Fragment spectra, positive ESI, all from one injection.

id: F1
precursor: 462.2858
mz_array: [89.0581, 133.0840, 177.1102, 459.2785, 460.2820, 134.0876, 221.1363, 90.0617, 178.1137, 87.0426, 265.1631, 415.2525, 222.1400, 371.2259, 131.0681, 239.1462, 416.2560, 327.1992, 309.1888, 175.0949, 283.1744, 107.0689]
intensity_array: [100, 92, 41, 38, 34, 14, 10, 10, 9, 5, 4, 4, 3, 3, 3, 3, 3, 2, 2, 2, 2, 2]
Likely formula C19H40O11 ([M+NH4]+, ion C19H44NO11+). A better scan would help confirm this. (p = 0.82). Observed at 2.8 min.
Annotated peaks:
  m/z 221.1363 C10H21O5+
  m/z 177.1102 C8H17O4+
  m/z 133.0840 C6H13O3+
  m/z 89.0581 C4H9O2+
  m/z 87.0426 C4H7O2+
Ranked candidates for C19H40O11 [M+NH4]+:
  OCCOCCOCCOCCOCCOCCOCCOCCOCCOCO 23%
  COC(O)COCCOCCOCCOCCOCCOCCOCCOCCO 3%
  something else 74%

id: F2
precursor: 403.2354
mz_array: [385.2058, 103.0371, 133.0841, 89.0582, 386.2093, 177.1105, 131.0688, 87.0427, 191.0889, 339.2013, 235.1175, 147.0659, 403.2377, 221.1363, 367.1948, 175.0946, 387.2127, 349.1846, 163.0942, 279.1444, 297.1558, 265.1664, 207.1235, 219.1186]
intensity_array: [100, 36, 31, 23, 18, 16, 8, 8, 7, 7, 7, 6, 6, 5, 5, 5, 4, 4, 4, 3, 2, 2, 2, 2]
Reads as magnesium adduct ion (MgC14H36N4O6Na+). (p = 0.73). Observed at 2.7 min.

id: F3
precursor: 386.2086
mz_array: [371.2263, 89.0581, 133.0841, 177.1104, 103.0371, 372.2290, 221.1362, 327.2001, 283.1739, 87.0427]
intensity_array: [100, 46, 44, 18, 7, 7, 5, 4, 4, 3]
Reads as magnesium adduct ion (MgC13H34N2O9+). A better scan would help confirm this. (p = 0.64). Observed at 2.6 min.

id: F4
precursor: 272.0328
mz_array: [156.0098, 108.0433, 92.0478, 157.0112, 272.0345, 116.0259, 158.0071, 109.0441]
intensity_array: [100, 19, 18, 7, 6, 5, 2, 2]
Likely sulfamethizole, Cc1nnc(NS(=O)(=O)c2ccc(N)cc2)s1 (C9H10N4O2S2, [M+H]+). The selected precursor is its M+1 isotope peak. (p = 0.81). Observed at 2.7 min.

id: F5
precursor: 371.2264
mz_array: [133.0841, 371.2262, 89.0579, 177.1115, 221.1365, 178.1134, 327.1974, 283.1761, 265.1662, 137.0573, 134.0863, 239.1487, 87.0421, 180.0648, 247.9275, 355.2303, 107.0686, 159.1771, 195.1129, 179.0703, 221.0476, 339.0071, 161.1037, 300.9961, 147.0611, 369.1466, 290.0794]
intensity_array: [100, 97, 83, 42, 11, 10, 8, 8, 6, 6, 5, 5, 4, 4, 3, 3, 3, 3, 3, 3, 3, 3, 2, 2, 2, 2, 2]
Likely Octaethylene glycol, OCCOCCOCCOCCOCCOCCOCCOCCO (C16H34O9, [M+H]+). (p = 0.88). Observed at 2.7 min.
Annotated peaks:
  m/z 371.2262 C16H35O9+ precursor
  m/z 327.1974 C14H31O8+ (C2H4O lost)
  m/z 239.1487 C10H23O6+ (piece *OCCOCCOCCOCCOCCO)
  m/z 221.1365 C10H21O5+ (piece *CCOCCOCCOCCOCCO)
  m/z 177.1115 C8H17O4+ (piece *CCOCCOCCOCCO)
  m/z 137.0573 C8H9O2+
  m/z 133.0841 C6H13O3+ (piece *CCOCCOCCO)
  m/z 89.0579 C4H9O2+ (piece *CCOCCO)
  m/z 87.0421 C4H7O2+
Ranked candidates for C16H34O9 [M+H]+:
  Octaethylene glycol, OCCOCCOCCOCCOCCOCCOCCOCCO 88%
  something else 12%

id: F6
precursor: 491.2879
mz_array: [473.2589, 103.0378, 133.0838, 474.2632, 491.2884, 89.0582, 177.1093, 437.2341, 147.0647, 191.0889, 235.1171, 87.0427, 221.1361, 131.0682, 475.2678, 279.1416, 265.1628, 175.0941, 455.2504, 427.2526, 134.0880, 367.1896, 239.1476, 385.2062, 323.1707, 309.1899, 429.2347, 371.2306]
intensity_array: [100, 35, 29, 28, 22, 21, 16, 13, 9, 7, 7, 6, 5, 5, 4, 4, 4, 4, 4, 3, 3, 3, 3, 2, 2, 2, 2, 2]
Best ion formula, uncertain: C28H44O5P+. This spectrum alone may not be enough to confirm it. Observed at 2.9 min.

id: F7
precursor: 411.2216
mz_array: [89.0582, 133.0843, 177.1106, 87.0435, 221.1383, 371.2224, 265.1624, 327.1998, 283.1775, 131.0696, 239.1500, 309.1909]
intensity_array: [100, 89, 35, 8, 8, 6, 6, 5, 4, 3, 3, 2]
Best ion formula, uncertain: C18H35O10+. A better scan would help confirm this. (p = 0.75). Observed at 2.7 min.
Annotated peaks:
  m/z 327.1998 C14H31O8+ (C4H4O2 lost)
  m/z 265.1624 C12H25O6+
  m/z 221.1383 C10H21O5+
  m/z 177.1106 C8H17O4+
  m/z 133.0843 C6H13O3+
  m/z 89.0582 C4H9O2+
  m/z 87.0435 C4H7O2+

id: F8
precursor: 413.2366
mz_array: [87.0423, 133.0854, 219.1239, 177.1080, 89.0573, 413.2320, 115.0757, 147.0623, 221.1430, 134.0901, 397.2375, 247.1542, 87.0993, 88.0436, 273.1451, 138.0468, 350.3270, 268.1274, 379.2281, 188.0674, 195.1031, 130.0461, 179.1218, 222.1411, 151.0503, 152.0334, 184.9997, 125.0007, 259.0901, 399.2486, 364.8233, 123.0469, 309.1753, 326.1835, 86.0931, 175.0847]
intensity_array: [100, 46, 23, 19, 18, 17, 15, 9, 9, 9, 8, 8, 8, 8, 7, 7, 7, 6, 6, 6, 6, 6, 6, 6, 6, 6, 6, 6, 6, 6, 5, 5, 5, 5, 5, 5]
Best ion formula, uncertain: C18H37O10+. (p = 0.57). Observed at 3.0 min.
Annotated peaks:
  m/z 413.2320 C18H37O10+ precursor
  m/z 247.1542 C12H23O5+
  m/z 147.0623 C6H11O4+
  m/z 133.0854 C6H13O3+
  m/z 115.0757 C6H11O2+
  m/z 89.0573 C4H9O2+
  m/z 87.0423 C4H7O2+

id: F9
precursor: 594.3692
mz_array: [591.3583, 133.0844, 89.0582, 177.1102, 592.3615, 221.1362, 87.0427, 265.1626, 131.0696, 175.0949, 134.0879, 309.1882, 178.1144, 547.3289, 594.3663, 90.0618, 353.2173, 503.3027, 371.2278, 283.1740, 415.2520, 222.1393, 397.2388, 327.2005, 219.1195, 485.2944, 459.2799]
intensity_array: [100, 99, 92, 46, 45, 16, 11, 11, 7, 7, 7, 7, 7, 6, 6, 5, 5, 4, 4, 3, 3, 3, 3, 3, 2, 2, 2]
Likely formula C25H52O14 ([M+NH4]+, ion C25H56NO14+). (p = 0.89). Observed at 3.0 min.
Annotated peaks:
  m/z 547.3289 C24H51O13+ (CH5NO lost)
  m/z 503.3027 C22H47O12+ (C3H9NO2 lost)
  m/z 309.1882 C14H29O7+
  m/z 265.1626 C12H25O6+
  m/z 221.1362 C10H21O5+
  m/z 177.1102 C8H17O4+
  m/z 175.0949 C8H15O4+
  m/z 133.0844 C6H13O3+
  m/z 131.0696 C6H11O3+
  m/z 89.0582 C4H9O2+
  m/z 87.0427 C4H7O2+
Ranked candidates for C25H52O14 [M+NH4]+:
  OCCOCCOCCOCCOCCOCCOCCOCCOCCOCCOCCOCCOCO (in silico) 8%
  OCCOCCOCCOCCOCCOCCOCCOCCOCCOCCOCCOCC(O)CO (in silico) 5%
  something else 87%

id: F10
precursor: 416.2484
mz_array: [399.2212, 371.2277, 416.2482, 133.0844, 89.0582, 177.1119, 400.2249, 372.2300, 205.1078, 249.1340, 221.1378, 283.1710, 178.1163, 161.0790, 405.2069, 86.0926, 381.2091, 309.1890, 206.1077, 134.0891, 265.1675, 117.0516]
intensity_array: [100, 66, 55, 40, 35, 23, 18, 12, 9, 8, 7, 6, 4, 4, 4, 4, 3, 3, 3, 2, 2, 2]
Likely formula C17H34O10 ([M+NH4]+, ion C17H38NO10+). (p = 0.78). Observed at 2.9 min.
Annotated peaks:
  m/z 416.2482 C17H38NO10+ precursor
  m/z 399.2212 C17H35O10+ (NH3 lost)
  m/z 371.2277 C16H35O9+ (CH3NO lost)
  m/z 283.1710 C12H27O7+
  m/z 221.1378 C10H21O5+
  m/z 177.1119 C8H17O4+
  m/z 161.0790 C7H13O4+
  m/z 133.0844 C6H13O3+
  m/z 89.0582 C4H9O2+
Ranked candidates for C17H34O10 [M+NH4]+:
  O=COCCOCCOCCOCCOCCOCCOCCOCCO (in silico) 19%
  something else 81%

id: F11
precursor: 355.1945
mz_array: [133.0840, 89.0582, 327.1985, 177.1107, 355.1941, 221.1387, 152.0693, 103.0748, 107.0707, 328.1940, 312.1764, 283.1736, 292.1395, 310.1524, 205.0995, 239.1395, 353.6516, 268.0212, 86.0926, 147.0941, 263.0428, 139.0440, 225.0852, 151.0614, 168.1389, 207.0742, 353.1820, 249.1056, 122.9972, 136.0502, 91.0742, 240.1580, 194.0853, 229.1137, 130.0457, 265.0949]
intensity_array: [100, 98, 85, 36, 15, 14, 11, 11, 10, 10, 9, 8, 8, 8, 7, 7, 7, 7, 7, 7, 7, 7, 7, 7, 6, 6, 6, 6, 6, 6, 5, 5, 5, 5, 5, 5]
Best ion formula, uncertain: C15H31O9+. A better scan would help confirm this. (p = 0.57). Observed at 2.8 min.
Annotated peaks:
  m/z 355.1941 C15H31O9+ precursor
  m/z 327.1985 C14H31O8+ (CO lost)
  m/z 283.1736 C12H27O7+ (C3H4O2 lost)
  m/z 221.1387 C10H21O5+
  m/z 177.1107 C8H17O4+
  m/z 133.0840 C6H13O3+
  m/z 107.0707 C4H11O3+
  m/z 103.0748 C5H11O2+
  m/z 91.0742 C4H11O2+
  m/z 89.0582 C4H9O2+
Ranked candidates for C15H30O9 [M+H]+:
  O=C(O)CCOCCOCCOCCOCCOCCOCCO 21%
  COC(=O)COCCOCCOCCOCCOCCOCCO 5%
  something else 74%

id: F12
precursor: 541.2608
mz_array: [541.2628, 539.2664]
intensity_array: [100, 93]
Best ion formula, uncertain: C22H46KO12+. This ion alone may not settle the call. Observed at 2.9 min.

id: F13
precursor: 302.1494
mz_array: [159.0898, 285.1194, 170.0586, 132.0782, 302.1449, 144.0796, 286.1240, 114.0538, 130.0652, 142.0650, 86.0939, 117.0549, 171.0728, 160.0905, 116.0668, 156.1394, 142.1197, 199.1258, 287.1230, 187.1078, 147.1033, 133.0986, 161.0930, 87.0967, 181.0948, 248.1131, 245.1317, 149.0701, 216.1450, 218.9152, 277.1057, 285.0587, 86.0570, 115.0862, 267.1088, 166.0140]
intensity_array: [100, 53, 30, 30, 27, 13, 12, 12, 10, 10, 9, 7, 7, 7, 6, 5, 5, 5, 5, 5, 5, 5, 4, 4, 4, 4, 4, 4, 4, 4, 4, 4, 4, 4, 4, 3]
Likely trp-pro, NC(Cc1c[nH]c2ccccc12)C(=O)N1CCCC1C(=O)O or a close isomer (C16H19N3O3, [M+H]+). (p = 0.83). Observed at 2.7 min.
Annotated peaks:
  m/z 302.1449 C16H20N3O3+ precursor
  m/z 285.1194 C16H17N2O3+ (NH3 lost)
  m/z 181.0948 C9H13N2O2+
  m/z 171.0728 C7H11N2O3+
  m/z 170.0586 C11H8NO+
  m/z 159.0898 C10H11N2+
  m/z 149.0701 C8H9N2O+
  m/z 144.0796 C10H10N+
  m/z 142.1197 C8H16NO+
  m/z 142.0650 C10H8N+
  m/z 133.0986 C10H13+
  m/z 132.0782 C9H10N+
  m/z 130.0652 C9H8N+
  m/z 117.0549 C5H9O3+
  m/z 114.0538 C5H8NO2+
  m/z 86.0939 C5H12N+
Ranked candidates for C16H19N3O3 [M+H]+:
  trp-pro, NC(Cc1c[nH]c2ccccc12)C(=O)N1CCCC1C(=O)O 83%
  something else 17%

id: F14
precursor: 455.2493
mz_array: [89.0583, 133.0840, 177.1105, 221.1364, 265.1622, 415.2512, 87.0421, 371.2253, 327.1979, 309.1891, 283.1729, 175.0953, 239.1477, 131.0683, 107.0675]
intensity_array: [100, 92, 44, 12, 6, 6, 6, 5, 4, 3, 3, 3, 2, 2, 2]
Best ion formula, uncertain: C20H39O11+. A better scan would help confirm this. (p = 0.60). Observed at 2.8 min.
Annotated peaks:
  m/z 371.2253 C16H35O9+ (C4H4O2 lost)
  m/z 327.1979 C14H31O8+
  m/z 265.1622 C12H25O6+
  m/z 221.1364 C10H21O5+
  m/z 177.1105 C8H17O4+
  m/z 133.0840 C6H13O3+
  m/z 89.0583 C4H9O2+
  m/z 87.0421 C4H7O2+

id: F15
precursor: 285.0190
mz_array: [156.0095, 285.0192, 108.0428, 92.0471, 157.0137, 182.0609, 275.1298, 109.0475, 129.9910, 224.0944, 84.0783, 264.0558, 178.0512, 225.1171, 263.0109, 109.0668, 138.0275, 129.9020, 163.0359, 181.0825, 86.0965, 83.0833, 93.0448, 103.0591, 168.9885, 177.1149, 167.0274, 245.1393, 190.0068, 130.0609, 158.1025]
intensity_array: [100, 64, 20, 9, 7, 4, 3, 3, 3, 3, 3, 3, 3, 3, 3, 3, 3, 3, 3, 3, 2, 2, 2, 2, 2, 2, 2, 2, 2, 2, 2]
[M+H]+ of C10H9ClN4O2S; best candidate, uncertain: Sulfachloropyridazine, Nc1ccc(S(=O)(=O)Nc2ccc(Cl)nn2)cc1. (p = 0.62). Observed at 2.9 min.
Annotated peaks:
  m/z 285.0192 C10H10ClN4O2S+ precursor
  m/z 156.0095 C6H6NO2S+
  m/z 108.0428 C6H6NO+
  m/z 92.0471 C6H6N+
Ranked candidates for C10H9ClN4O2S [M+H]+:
  Sulfachloropyridazine, Nc1ccc(S(=O)(=O)Nc2ccc(Cl)nn2)cc1 62%
  something else 38%

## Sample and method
Sample origin: Homo sapiens
Mass spectrometer: maXis impact HD
Material: stool (fecal swab)
Method: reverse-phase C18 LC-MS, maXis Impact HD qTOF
Extract: 90% ethanol-water
Title: American Gut Phase 1 - Metabolomics
Accession: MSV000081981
